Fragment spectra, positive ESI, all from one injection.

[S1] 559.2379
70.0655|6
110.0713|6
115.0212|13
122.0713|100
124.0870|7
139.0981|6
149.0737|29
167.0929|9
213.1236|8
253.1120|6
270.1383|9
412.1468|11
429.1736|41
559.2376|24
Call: Likely formula C23H38N6O6S2 ([M+H]+, ion C23H39N6O6S2+). Confidence 0.81. It comes off at 2.3 min.
Peak formulas, by exact mass: 70.0655 = C4H8N+; 110.0713 = C5H8N3+; 115.0212 = C5H7OS+; 122.0713 = C6H8N3+; 124.0870 = C6H10N3+; 139.0981 = C6H11N4+; 149.0737 = C5H13N2OS+; 167.0929 = C7H11N4O+; 213.1236 = C10H17N2O3+; 253.1120 = C11H17N4OS+; 412.1468 = C17H26N5O3S2+; 429.1736 = C17H29N6O3S2+; 559.2376 = precursor
Possible structures for C23H38N6O6S2 [M+H]+ (probability): CC(=C(CCO)SSCCNC(=O)CCNC(=O)C(O)C(C)(C)CO)N(C=O)Cc1cnc(C)nc1N (in silico) (0.10); other (0.90)

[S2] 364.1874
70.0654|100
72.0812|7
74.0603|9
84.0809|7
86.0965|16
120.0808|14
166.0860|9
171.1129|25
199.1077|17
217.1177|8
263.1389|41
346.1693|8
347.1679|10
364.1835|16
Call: [M+H]+ of C18H25N3O5; probably Thr-Pro-Phe, CC(O)C(N)C(=O)N1CCCC1C(=O)NC(Cc1ccccc1)C(=O)O or a near isomer. Likely class: Polypeptides. Confidence 0.71. It comes off at 2.3 min.
Peak formulas, by exact mass: 70.0654 = C4H8N+; 72.0812 = C4H10N+; 74.0603 = C3H8NO+; 84.0809 = C5H10N+; 86.0965 = C5H12N+; 120.0808 = C8H10N+; 166.0860 = C9H12NO2+; 171.1129 = C8H15N2O2+; 199.1077 = C9H15N2O3+; 217.1177 = C9H17N2O4+; 263.1389 = C14H19N2O3+; 364.1835 = precursor
Possible structures for C18H25N3O5 [M+H]+ (probability): Thr-Pro-Phe, CC(O)C(N)C(=O)N1CCCC1C(=O)NC(Cc1ccccc1)C(=O)O (0.71); other (0.29)

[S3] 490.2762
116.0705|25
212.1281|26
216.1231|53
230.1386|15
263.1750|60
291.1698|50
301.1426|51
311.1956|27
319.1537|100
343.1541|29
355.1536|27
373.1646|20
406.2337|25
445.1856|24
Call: Likely formula C22H39N3O9 ([M+H]+, ion C22H40N3O9+). A better scan would help confirm this. Confidence 0.79. It comes off at 2.1 min.
Peak formulas, by exact mass: 116.0705 = C5H10NO2+; 212.1281 = C11H18NO3+; 216.1231 = C10H18NO4+; 230.1386 = C11H20NO4+; 263.1750 = C15H23N2O2+; 311.1956 = C16H27N2O4+; 343.1541 = C20H23O5+; 406.2337 = C21H32N3O5+ (loss of CH8O4)

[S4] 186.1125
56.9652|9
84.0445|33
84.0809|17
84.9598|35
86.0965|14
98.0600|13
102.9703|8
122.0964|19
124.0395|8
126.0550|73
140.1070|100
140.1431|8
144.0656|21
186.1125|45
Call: Likely formula C9H15NO3 ([M+H]+, ion C9H16NO3+). Confidence 0.89. It comes off at 2.5 min.
Peak formulas, by exact mass: 84.0445 = C4H6NO+; 84.0809 = C5H10N+; 86.0965 = C5H12N+; 98.0600 = C5H8NO+ (loss of C4H8O2); 122.0964 = C8H12N+ (loss of CH2O2 + H2O); 124.0395 = C6H6NO2+ (loss of C3H10O); 126.0550 = C6H8NO2+ (loss of C3H8O); 140.1070 = C8H14NO+ (loss of CH2O2); 144.0656 = C6H10NO3+ (loss of C3H6); 186.1125 = precursor

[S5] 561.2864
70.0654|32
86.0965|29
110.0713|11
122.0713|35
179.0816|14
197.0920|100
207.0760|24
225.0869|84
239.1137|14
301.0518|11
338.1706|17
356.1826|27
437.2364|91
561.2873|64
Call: Best ion formula, uncertain: C35H37N4O3+. Confidence 0.58. It comes off at 2.3 min.
Peak formulas, by exact mass: 70.0654 = C4H8N+; 86.0965 = C5H12N+; 110.0713 = C5H8N3+; 122.0713 = C6H8N3+; 179.0816 = C9H11N2O2+; 197.0920 = C9H13N2O3+; 207.0760 = C10H11N2O3+; 239.1137 = C10H15N4O3+; 356.1826 = C19H24N4O3+•; 437.2364 = C30H31NO2+•; 561.2873 = precursor

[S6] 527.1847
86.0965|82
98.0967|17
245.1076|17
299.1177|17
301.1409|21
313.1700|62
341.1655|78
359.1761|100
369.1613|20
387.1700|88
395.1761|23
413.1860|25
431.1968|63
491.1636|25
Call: Precursor loses 2 H2O to 491.1636. Small ions: 98.0967 C6H12N+, 86.0965 C5H12N+. Possible markers: 86.0965 (leucine or isoleucine immonium). Ranked ion formulas (unconfirmed): C27H31N2O7S+ (100% of fragment height). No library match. It comes off at 2.1 min.

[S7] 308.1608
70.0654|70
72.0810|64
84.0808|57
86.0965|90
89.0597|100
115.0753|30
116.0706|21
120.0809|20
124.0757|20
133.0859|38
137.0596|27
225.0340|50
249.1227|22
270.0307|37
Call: Ranked ion formulas (unconfirmed): C15H22N3O4+ (85% of fragment height). If right, neutral C15H21N3O4, [M+H]+. Assuming C15H22N3O4+: fragments: 249.1227 C13H17N2O3+, 137.0596 C8H9O2+, 124.0757 C7H10NO+, 120.0809 C8H10N+, 116.0706 C5H10NO2+, 115.0753 C6H11O2+, 86.0965 C5H12N+, 84.0808 C5H10N+, 72.0810 C4H10N+, 70.0654 C4H8N+. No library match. It comes off at 2.6 min.

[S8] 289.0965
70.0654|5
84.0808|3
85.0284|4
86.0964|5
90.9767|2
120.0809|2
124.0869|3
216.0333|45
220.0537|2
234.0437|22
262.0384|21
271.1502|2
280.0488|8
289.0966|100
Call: Small ions: 120.0809 C8H10N+, 86.0964 C5H12N+, 85.0284 C4H5O2+, 84.0808 C5H10N+, 70.0654 C4H8N+. Formula: undetermined. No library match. It comes off at 2.7 min.

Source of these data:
Organism: Homo sapiens
Mass spectrometer: Q Exactive
Study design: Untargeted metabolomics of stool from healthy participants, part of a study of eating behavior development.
Method: C18 RP-UHPLC, Q Exactive, positive mode
Material: stool
Clinical group: healthy
Extract: ethanol-water (9:1)
Data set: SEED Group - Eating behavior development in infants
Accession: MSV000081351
